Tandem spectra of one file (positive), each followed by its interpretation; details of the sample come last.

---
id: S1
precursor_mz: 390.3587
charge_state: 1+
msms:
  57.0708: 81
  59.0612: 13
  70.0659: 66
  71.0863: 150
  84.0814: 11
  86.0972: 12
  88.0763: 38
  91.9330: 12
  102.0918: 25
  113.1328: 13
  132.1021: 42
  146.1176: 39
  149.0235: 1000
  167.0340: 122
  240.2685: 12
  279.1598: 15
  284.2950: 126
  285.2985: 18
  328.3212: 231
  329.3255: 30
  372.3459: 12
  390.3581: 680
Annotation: Composition C22H48NO4+; not identified further. Retention time: 2.8 min.

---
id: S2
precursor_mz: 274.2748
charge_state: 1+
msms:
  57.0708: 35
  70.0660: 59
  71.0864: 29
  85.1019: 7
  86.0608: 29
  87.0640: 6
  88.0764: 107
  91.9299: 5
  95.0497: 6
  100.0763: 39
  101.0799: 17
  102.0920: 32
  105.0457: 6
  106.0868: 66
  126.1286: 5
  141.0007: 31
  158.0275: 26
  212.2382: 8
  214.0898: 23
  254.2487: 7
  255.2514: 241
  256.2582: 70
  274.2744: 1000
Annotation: Ion formula probably C16H36NO2+. Likely class: Fatty Acyls. Retention time: 2.8 min.
Peak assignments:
57.0708 C4H9+
71.0864 C5H11+
274.2744 precursor

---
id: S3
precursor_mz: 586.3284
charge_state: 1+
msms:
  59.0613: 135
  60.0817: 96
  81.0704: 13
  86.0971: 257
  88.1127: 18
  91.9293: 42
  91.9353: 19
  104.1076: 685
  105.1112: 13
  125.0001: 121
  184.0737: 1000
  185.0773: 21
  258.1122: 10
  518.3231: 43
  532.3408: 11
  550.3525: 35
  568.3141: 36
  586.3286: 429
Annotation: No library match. Formula: undetermined. Low-mass fragments fit 104.1076 C5H14NO+, 86.0971 C5H12N+, 60.0817 C3H10N+, 59.0613 C2H7N2+. Retention time: 2.7 min.

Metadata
Source: Homo sapiens
Instrument: Q-Exactive
Study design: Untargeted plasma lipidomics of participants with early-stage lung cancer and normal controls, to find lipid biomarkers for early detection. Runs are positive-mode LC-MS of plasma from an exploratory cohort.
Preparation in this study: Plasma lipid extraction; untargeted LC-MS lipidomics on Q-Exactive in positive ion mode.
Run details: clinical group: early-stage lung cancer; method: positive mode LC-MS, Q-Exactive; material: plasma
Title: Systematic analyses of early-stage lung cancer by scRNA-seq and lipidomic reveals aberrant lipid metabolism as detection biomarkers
